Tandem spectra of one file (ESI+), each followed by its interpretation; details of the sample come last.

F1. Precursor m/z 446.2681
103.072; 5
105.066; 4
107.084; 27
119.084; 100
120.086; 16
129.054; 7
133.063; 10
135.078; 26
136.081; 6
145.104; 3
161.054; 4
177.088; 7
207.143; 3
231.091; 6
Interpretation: Fragments with one fitting formula: 129.054 C6H9O3+, 119.084 C9H11+. No formula scored well. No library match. It comes off at 6.7 min. Collision energy 33.

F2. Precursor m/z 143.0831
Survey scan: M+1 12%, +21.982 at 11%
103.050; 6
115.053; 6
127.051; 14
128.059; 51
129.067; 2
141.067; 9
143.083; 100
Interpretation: Precursor loses C2H4 to 115.053. Fragments with one fitting formula: 115.053 C9H7+. No formula scored well. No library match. It comes off at 6.7 min. Collision energy 9.

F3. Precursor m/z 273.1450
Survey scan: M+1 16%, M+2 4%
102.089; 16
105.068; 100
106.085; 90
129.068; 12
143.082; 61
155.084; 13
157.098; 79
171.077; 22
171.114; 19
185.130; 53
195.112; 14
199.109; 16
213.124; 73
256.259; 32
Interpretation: Precursor loses C2H4O2 to 213.124. Fragments with one fitting formula: 155.084 C12H11+, 129.068 C10H9+, 106.085 C4H12NO2+. No formula scored well. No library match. It comes off at 6.7 min. Collision energy 19.

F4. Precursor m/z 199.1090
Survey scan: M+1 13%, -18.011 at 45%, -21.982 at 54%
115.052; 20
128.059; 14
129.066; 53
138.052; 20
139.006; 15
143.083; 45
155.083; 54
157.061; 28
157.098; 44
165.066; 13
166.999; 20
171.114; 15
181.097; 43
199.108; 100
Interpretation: Precursor loses CO to 171.114, C2H2O to 157.098, C3H6 to 157.061. No formula scored well. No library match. It comes off at 6.7 min. Collision energy 13.

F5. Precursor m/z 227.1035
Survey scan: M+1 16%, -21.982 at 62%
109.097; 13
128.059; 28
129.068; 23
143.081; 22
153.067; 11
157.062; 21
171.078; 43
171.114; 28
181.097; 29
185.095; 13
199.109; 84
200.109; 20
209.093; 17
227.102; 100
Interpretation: Precursor loses H2O to 209.093, CO to 199.109, CH2O2 to 181.097. Fragments with one fitting formula: 129.068 C10H9+. Candidate ion formulas, none certain: C13H16NaO2+, score 0.18. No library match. It comes off at 6.7 min. Collision energy 15.7.

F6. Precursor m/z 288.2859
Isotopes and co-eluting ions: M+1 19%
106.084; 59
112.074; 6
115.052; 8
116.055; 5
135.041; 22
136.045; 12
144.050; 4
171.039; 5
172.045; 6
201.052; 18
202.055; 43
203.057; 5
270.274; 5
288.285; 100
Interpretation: Ion formula C17H38NO2+; adduct and structure open. It comes off at 6.8 min. Collision energy 20.6.

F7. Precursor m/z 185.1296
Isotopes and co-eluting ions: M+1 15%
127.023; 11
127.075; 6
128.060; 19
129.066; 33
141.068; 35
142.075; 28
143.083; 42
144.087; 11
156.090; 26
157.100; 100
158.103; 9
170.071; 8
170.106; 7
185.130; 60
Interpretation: Precursor loses C3H6 to 143.083, C4H8 to 129.066. Fragments with one fitting formula: 157.100 C12H13+, 127.075 C7H11O2+. No formula scored well. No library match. It comes off at 6.8 min. Collision energy 12.

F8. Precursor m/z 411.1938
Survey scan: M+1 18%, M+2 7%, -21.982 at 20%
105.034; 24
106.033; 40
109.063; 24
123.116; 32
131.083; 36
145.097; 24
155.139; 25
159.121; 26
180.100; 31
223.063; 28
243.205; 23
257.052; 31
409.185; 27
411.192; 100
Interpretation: Fragments with one fitting formula: 123.116 C9H15+. No formula scored well. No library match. It comes off at 6.8 min. Collision energy 30.

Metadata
Organism: Homo sapiens
MS platform: Agilent 6550 QTOF
Sample metadata: clinical group: unexplained infertility; method: RPLC positive mode; material: follicular fluid; sample source: Follicular fluid; fertility status: UI
Project: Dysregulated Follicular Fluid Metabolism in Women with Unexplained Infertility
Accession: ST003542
